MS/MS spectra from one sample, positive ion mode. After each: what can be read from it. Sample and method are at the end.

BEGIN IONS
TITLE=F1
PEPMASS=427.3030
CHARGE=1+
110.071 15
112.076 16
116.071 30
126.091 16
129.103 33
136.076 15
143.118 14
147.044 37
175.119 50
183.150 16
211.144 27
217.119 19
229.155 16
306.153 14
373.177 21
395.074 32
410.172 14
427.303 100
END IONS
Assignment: [M+H]+ of C20H38N6O4; probably leupeptin, CC(=O)NC(CC(C)C)C(=O)NC(CC(C)C)C(=O)NC(C=O)CCCNC(=N)N or a near isomer. Class: Carboxylic acids and derivatives. This scan alone may not settle the call. Estimated probability 0.76. Observed at 138 s.
Peaks: 110.071 = C5H8N3+ | 112.076 = C6H10NO+ | 116.071 = C5H10NO2+ | 126.091 = C7H12NO+ | 129.103 = C6H13N2O+ | 136.076 = C8H10NO+ | 143.118 = C7H15N2O+ | 147.044 = C9H7O2+ | 175.119 = C6H15N4O2+ | 183.150 = C10H19N2O+ | 211.144 = C11H19N2O2+ | 229.155 = C11H21N2O3+ | 427.303 = precursor
Structure candidates for C20H38N6O4 [M+H]+, most likely first: leupeptin, CC(=O)NC(CC(C)C)C(=O)NC(CC(C)C)C(=O)NC(C=O)CCCNC(=N)N: 0.76 | Acetyl-leucyl-isoleucyl-argininal, CCC(C)C(NC(=O)C(CC(C)C)NC(C)=O)C(=O)NC(C=O)CCCNC(=N)N: 0.03 | something else: 0.21

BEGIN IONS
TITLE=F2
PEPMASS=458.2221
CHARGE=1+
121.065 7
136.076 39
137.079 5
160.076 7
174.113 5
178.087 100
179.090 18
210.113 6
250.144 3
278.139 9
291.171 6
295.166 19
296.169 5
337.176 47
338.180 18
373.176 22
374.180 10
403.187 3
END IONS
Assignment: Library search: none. Formula: undetermined. Small ions: 174.113 C8H16NO3+, 136.076 C8H10NO+, 121.065 C8H9O+. Possible markers: 136.076 (tyrosine immonium). Observed at 131 s.

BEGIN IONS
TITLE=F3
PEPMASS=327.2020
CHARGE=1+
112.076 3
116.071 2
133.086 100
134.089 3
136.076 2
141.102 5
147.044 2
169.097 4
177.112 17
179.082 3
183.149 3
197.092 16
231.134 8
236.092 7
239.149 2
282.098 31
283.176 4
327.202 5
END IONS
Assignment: Tentatively heptaethylene glycol, OCCOCCOCCOCCOCCOCCOCCO (C14H30O8, [M+H]+). Estimated probability 0.62. Observed at 119 s.
Peaks: 133.086 = C6H13O3+ | 177.112 = C8H17O4+ | 327.202 = precursor
Structure candidates for C14H30O8 [M+H]+, most likely first: heptaethylene glycol, OCCOCCOCCOCCOCCOCCOCCO: 0.62 | something else: 0.38

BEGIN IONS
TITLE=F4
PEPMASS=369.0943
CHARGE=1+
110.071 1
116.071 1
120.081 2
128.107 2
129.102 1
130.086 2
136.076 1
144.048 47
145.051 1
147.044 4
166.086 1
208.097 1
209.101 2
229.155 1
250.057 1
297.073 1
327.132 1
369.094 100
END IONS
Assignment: Tentative composition C16H21N2O4S2+. Estimated probability 0.59. Observed at 124 s.
Peaks: 128.107 = C7H14NO+ | 144.048 = C6H10NOS+ | 147.044 = C9H7O2+ | 369.094 = precursor

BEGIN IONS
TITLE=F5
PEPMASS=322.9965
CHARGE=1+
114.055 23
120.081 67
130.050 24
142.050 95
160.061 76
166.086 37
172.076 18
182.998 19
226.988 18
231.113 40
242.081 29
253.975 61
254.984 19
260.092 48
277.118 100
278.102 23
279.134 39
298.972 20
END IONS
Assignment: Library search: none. Formula: undetermined. Small ions: 114.055 C5H8NO2+. Observed at 141 s.

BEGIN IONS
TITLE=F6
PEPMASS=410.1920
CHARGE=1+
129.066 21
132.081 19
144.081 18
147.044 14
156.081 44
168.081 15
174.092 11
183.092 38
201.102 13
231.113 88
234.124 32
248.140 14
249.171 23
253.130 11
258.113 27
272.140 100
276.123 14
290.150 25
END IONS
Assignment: Ion C19H28N3O7+, likely [M+H]+ of C19H27N3O7; structure open. Estimated probability 0.84. Observed at 88 s.
Peaks: 129.066 = C5H9N2O2+ | 132.081 = C9H10N+ | 144.081 = C10H10N+ | 147.044 = C9H7O2+ | 156.081 = C11H10N+ | 168.081 = C12H10N+ | 174.092 = C11H12NO+ | 183.092 = C12H11N2+ | 201.102 = C12H13N2O+ | 231.113 = C13H15N2O2+ | 234.124 = C12H16N3O2+ | 248.140 = C13H18N3O2+ | 258.113 = C15H16NO3+ | 272.140 = C15H18N3O2+ | 276.123 = C15H18NO4+ | 290.150 = C15H20N3O3+

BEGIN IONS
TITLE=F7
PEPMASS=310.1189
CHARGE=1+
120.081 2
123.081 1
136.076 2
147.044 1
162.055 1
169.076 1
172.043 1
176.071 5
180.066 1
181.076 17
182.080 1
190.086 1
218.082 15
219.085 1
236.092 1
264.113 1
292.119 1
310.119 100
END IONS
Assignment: Tentative composition C17H16N3O3+. This scan alone may not settle the call. Estimated probability 0.75. Observed at 147 s.
Peaks: 123.081 = C8H11O+ | 136.076 = C8H10NO+ | 147.044 = C9H7O2+ | 162.055 = C9H8NO2+ | 169.076 = C11H9N2+ | 176.071 = C10H10NO2+ | 180.066 = C9H10NO3+ | 181.076 = C12H9N2+ | 190.086 = C11H12NO2+ | 218.082 = C12H12NO3+ (C5H4N2 lost) | 264.113 = C16H14N3O+ (CH2O2 lost) | 310.119 = precursor

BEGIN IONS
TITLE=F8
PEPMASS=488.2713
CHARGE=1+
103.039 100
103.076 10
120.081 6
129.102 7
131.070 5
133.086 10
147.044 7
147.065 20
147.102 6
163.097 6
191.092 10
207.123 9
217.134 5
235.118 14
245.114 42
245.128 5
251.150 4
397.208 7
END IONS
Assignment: Ion C20H42NO12+, likely [M+NH4]+ of C20H38O12; structure open. Class: Carboxylic acids and derivatives. Estimated probability 0.82. Observed at 153 s.
Peaks: 103.039 = C4H7O3+ | 103.076 = C5H11O2+ | 131.070 = C6H11O3+ | 133.086 = C6H13O3+ | 147.044 = C9H7O2+ | 147.065 = C6H11O4+ | 147.102 = C7H15O3+ | 163.097 = C7H15O4+ | 191.092 = C8H15O5+ | 207.123 = C9H19O5+ | 235.118 = C10H19O6+ | 251.150 = C11H23O6+ | 397.208 = C17H33O10+ (C3H9NO2 lost)
Structure candidates for C20H38O12 [M+NH4]+, most likely first: CCOC(=O)COCCOCCOCCOCCOCCOCCOCCOCC(=O)O (in silico): 0.15 | COC(=O)CCOCCOCCOCCOCCOCCOCCOCCOCC(=O)O: 0.13 | COC(=O)COCCOCCOCCOCCOCCOCCOCCOCC(=O)OC: 0.04 | CC(=O)OCCOCCOCCOCCOCCOCCOCCOCCOCC(=O)O: 0.03 | something else: 0.65

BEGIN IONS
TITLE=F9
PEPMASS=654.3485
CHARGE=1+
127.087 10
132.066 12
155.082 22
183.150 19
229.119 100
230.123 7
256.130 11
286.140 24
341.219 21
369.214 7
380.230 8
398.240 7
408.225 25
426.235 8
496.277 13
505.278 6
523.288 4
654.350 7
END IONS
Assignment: Ion C29H48N7O10+, likely [M+H]+ of C29H47N7O10; structure open. Class: Polypeptides. Estimated probability 0.81. Observed at 119 s.
Peaks: 127.087 = C6H11N2O+ | 132.066 = C5H10NO3+ | 155.082 = C7H11N2O2+ | 183.150 = C10H19N2O+ | 229.119 = C10H17N2O4+ | 341.219 = C16H29N4O4+ | 369.214 = C17H29N4O5+ | 408.225 = C19H30N5O5+ | 496.277 = C23H38N5O7+ | 523.288 = C24H39N6O7+ | 654.350 = precursor

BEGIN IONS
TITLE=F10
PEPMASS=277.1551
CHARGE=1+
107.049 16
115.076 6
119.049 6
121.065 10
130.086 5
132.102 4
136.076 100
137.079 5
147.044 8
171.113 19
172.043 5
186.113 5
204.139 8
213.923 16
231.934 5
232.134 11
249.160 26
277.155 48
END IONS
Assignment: [M+H]+ of C15H20N2O3; probably Cyclo(Tyr-Leu), CC(C)CC1NC(=O)C(Cc2ccc(O)cc2)NC1=O or a near isomer. Class: Carboxylic acids and derivatives. Estimated probability 0.76. Observed at 137 s.
Peaks: 107.049 = C7H7O+ | 115.076 = C6H11O2+ | 119.049 = C8H7O+ | 121.065 = C8H9O+ | 130.086 = C6H12NO2+ | 132.102 = C6H14NO2+ | 136.076 = C8H10NO+ | 147.044 = C9H7O2+ | 171.113 = C8H15N2O2+ | 186.113 = C9H16NO3+ (C6H5N lost) | 204.139 = C13H18NO+ (C2H3NO2 lost) | 232.134 = C14H18NO2+ (CH3NO lost) | 249.160 = C14H21N2O2+ (CO lost) | 277.155 = precursor
Structure candidates for C15H20N2O3 [M+H]+, most likely first: Cyclo(Tyr-Leu), CC(C)CC1NC(=O)C(Cc2ccc(O)cc2)NC1=O: 0.49 | CCC(C)C1NC(=O)C(Cc2ccc(O)cc2)NC1=O: 0.15 | something else: 0.36

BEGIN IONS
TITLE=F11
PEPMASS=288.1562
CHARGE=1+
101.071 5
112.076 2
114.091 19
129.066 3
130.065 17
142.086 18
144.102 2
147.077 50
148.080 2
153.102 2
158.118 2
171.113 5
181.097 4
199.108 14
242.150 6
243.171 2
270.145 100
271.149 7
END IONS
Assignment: Tentative composition C12H22N3O5+. Estimated probability 0.68. Observed at 118 s.
Peaks: 101.071 = C4H9N2O+ | 114.091 = C6H12NO+ | 130.065 = C9H8N+ | 142.086 = C7H12NO2+ | 147.077 = C5H11N2O3+ | 171.113 = C8H15N2O2+ | 181.097 = C9H13N2O2+ | 199.108 = C9H15N2O3+ (C3H7NO2 lost) | 242.150 = C11H20N3O3+ (CH2O2 lost) | 270.145 = C12H20N3O4+ (H2O lost)

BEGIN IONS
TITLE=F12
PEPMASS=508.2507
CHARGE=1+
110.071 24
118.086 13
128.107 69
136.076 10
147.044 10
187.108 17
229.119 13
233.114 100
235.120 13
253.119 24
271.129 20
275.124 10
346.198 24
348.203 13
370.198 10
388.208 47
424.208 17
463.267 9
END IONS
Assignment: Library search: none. Formula candidates: C21H38N3O11+, score 0.14. Losses from the precursor: C6H10O5 to 346.198. Small ions: 136.076 C8H10NO+, 128.107 C7H14NO+, 118.086 C5H12NO2+, 110.071 C5H8N3+. Possible markers: 110.071 (histidine immonium). Observed at 136 s.

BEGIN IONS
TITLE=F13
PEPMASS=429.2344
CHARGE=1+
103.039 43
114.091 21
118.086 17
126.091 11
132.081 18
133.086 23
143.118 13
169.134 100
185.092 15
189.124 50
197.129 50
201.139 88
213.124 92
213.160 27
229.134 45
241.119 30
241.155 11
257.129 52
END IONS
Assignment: Tentative composition C19H33N4O7+. Estimated probability 0.50. Observed at 150 s.
Peaks: 103.039 = C4H7O3+ | 114.091 = C6H12NO+ | 118.086 = C5H12NO2+ | 126.091 = C7H12NO+ | 132.081 = C9H10N+ | 133.086 = C6H13O3+ | 143.118 = C7H15N2O+ | 169.134 = C9H17N2O+ | 185.092 = C8H13N2O3+ | 189.124 = C8H17N2O3+ | 197.129 = C10H17N2O2+ | 201.139 = C13H17N2+ | 213.124 = C10H17N2O3+ | 213.160 = C11H21N2O2+ | 229.134 = C14H17N2O+ | 241.119 = C11H17N2O4+ | 241.155 = C12H21N2O3+

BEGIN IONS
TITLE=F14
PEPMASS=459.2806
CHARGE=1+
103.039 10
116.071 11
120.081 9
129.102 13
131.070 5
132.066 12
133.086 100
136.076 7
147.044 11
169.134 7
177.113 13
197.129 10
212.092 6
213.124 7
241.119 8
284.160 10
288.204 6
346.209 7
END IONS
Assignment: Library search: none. Formula: undetermined. Small ions: 169.134 C9H17N2O+, 136.076 C8H10NO+, 133.086 C6H13O3+, 132.066 C5H10NO3+, 131.070 C6H11O3+, 129.102 C6H13N2O+, 116.071 C5H10NO2+, 103.039 C4H7O3+. Possible markers: 133.086 (polyethylene glycol unit). Observed at 156 s.

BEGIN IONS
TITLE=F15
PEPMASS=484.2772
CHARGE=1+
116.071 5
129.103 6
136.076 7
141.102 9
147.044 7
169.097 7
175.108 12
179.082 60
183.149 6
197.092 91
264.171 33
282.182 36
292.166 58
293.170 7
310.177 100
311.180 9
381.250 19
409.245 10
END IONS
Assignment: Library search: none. Formula candidates: C22H38N5O7+, score 0.57. If right, neutral C22H37N5O7, [M+H]+. Under C22H38N5O7+: fragment formulas: 409.245 C20H33N4O5+, 381.250 C19H33N4O4+, 310.177 C15H24N3O4+, 292.166 C15H22N3O3+, 282.182 C14H24N3O3+, 264.171 C14H22N3O2+, 197.092 C9H13N2O3+, 183.149 C10H19N2O+, 179.082 C9H11N2O2+, 175.108 C7H15N2O3+, 169.097 C8H13N2O2+, 147.044 C9H7O2+, 141.102 C7H13N2O+, 136.076 C8H10NO+, 129.103 C6H13N2O+, 116.071 C5H10NO2+. Observed at 132 s.

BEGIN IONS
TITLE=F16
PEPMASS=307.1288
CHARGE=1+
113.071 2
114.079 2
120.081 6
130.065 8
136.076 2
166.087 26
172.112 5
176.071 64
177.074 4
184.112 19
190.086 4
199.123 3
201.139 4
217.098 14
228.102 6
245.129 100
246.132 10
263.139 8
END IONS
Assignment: Ion C15H19N2O5+, likely [M+H]+ of C15H18N2O5; structure open. Estimated probability 0.75. Observed at 155 s.
Peaks: 130.065 = C9H8N+ | 166.087 = C9H12NO2+ | 172.112 = C12H14N+ | 176.071 = C10H10NO2+ | 184.112 = C13H14N+ | 217.098 = C12H13N2O2+ (C3H6O3 lost) | 228.102 = C14H14NO2+ (CH5NO3 lost) | 245.129 = C14H17N2O2+ (CH2O3 lost) | 263.139 = C14H19N2O3+ (CO2 lost)
Structure candidates for C15H18N2O5 [M+H]+, most likely first: O=C(O)C(Cc1ccccc1)NC(=O)C1CCCN1C(=O)O: 0.27 | Carbobenzoxyglycyl-proline, O=C(NCC(=O)N1CCCC1C(=O)O)OCc1ccccc1: 0.06 | something else: 0.67

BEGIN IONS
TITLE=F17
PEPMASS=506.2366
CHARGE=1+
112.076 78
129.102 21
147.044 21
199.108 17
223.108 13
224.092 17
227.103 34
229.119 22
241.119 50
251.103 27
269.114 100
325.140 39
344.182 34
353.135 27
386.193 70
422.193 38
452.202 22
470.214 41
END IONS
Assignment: Ion C21H36N3O11+, likely [M+H]+ of C21H35N3O11; structure open. Estimated probability 0.85. Observed at 113 s.
Peaks: 112.076 = C6H10NO+ | 129.102 = C6H13N2O+ | 147.044 = C9H7O2+ | 199.108 = C9H15N2O3+ | 223.108 = C11H15N2O3+ | 224.092 = C11H14NO4+ | 227.103 = C10H15N2O4+ | 229.119 = C10H17N2O4+ | 241.119 = C11H17N2O4+ | 251.103 = C12H15N2O4+ | 269.114 = C12H17N2O5+ | 325.140 = C15H21N2O6+ | 344.182 = C15H26N3O6+ | 386.193 = C17H28N3O7+ | 422.193 = C20H28N3O7+ (CH8O4 lost) | 452.202 = C21H30N3O8+ (3 H2O lost) | 470.214 = C21H32N3O9+ (2 H2O lost)

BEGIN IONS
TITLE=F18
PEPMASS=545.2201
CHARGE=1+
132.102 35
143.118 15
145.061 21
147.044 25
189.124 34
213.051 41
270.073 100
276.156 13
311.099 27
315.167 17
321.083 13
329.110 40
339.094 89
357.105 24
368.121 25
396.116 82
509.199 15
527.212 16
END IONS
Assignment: Ion C21H33N6O11+, likely [M+H]+ of C21H32N6O11; structure open. Estimated probability 0.81. Observed at 104 s.
Peaks: 132.102 = C6H14NO2+ | 143.118 = C7H15N2O+ | 145.061 = C5H9N2O3+ | 147.044 = C9H7O2+ | 189.124 = C8H17N2O3+ | 213.051 = C8H9N2O5+ | 270.073 = C10H12N3O6+ | 276.156 = C11H22N3O5+ | 311.099 = C12H15N4O6+ | 315.167 = C13H23N4O5+ | 329.110 = C12H17N4O7+ | 339.094 = C13H15N4O7+ | 357.105 = C13H17N4O8+ | 368.121 = C14H18N5O7+ | 396.116 = C15H18N5O8+ | 509.199 = C21H29N6O9+ (2 H2O lost) | 527.212 = C21H31N6O10+ (H2O lost)

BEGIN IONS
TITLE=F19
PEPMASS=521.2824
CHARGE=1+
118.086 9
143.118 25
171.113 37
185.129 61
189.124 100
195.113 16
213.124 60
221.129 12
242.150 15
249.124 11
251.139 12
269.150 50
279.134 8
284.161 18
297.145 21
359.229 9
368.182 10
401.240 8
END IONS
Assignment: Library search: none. Formula candidates: C22H41N4O10+, score 0.22. Small ions: 171.113 C8H15N2O2+, 143.118 C7H15N2O+, 118.086 C5H12NO2+. Observed at 142 s.

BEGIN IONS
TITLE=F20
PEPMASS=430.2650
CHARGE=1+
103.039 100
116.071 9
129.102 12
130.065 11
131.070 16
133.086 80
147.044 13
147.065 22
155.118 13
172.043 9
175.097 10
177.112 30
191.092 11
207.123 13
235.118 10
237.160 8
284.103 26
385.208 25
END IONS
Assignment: Ion C18H40NO10+, likely [M+NH4]+ of C18H36O10; structure open. Estimated probability 0.82. Observed at 138 s.
Peaks: 103.039 = C4H7O3+ | 131.070 = C6H11O3+ | 133.086 = C6H13O3+ | 147.044 = C9H7O2+ | 147.065 = C6H11O4+ | 175.097 = C8H15O4+ | 177.112 = C8H17O4+ | 191.092 = C8H15O5+ | 207.123 = C9H19O5+ | 235.118 = C10H19O6+ | 385.208 = C16H33O10+ (C2H7N lost)

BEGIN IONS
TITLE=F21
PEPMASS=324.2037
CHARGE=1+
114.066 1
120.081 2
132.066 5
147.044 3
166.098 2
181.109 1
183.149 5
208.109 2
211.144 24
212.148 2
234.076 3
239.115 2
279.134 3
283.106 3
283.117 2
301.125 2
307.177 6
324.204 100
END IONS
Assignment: Tentative composition C15H26N5O3+. Another ion of the same compound would help confirm this. Estimated probability 0.65. Observed at 90 s.
Peaks: 114.066 = C4H8N3O+ | 132.066 = C5H10NO3+ | 147.044 = C9H7O2+ | 166.098 = C8H12N3O+ | 181.109 = C8H13N4O+ | 183.149 = C10H19N2O+ | 208.109 = C10H14N3O2+ | 211.144 = C11H19N2O2+ | 239.115 = C10H15N4O3+ (C5H11N lost) | 307.177 = C15H23N4O3+ (NH3 lost) | 324.204 = precursor

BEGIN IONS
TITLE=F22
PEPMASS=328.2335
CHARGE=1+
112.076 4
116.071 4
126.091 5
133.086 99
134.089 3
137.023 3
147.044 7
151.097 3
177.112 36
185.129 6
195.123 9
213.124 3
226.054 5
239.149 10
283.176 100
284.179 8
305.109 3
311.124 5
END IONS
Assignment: Ion C14H34NO7+, likely [M+NH4]+ of C14H30O7; structure open. Class: Organooxygen compounds. Estimated probability 0.79. Observed at 96 s.
Peaks: 133.086 = C6H13O3+ | 177.112 = C8H17O4+ | 195.123 = C8H19O5+ | 239.149 = C10H23O6+ (C4H11NO lost) | 283.176 = C12H27O7+ (C2H7N lost)
Structure candidates for C14H30O7 [M+NH4]+, most likely first: CCOCCOCCOCCOCCOCCOCCO: 0.47 | something else: 0.53

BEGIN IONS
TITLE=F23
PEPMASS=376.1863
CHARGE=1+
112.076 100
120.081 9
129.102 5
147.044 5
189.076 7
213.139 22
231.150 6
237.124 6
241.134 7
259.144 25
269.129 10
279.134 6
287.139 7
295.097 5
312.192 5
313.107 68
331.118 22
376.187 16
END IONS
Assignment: Tentative composition C19H26N3O5+. Another ion of the same compound would help confirm this. Estimated probability 0.72. Observed at 138 s.
Peaks: 112.076 = C6H10NO+ | 129.102 = C6H13N2O+ | 147.044 = C9H7O2+ | 189.076 = C8H13O5+ | 213.139 = C14H17N2+ | 231.150 = C14H19N2O+ | 237.124 = C12H17N2O3+ | 241.134 = C15H17N2O+ | 259.144 = C15H19N2O2+ | 269.129 = C16H17N2O2+ | 279.134 = C14H19N2O4+ (C5H7NO lost) | 287.139 = C16H19N2O3+ (C3H7NO2 lost) | 376.187 = precursor

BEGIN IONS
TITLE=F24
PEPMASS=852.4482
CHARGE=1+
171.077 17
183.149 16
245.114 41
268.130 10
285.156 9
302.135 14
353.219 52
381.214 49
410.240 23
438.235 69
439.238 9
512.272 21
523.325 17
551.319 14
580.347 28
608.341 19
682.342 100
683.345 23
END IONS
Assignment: Ion C38H62N9O13+, likely [M+H]+ of C38H61N9O13; structure open. Estimated probability 0.77. Observed at 143 s.
Peaks: 171.077 = C7H11N2O3+ | 183.149 = C10H19N2O+ | 245.114 = C10H17N2O5+

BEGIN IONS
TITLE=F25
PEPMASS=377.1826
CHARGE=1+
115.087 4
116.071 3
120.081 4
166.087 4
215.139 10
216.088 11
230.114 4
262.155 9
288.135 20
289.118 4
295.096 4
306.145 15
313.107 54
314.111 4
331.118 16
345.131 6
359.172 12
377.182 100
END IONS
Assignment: Tentative composition C18H25N4O5+. Observed at 147 s.

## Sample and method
Organism: Brevibacillus sp. BC25
Acquired on: Q Exactive
Medium: R2A
Extract: methanol-water (1:1)
Material: culture supernatant
Method: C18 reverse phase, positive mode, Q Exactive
Strain: Brevibacillus sp. BC25
Data set: Populus trees 153 microbial isolates
Tags: Populus tree, Plant-microbiome
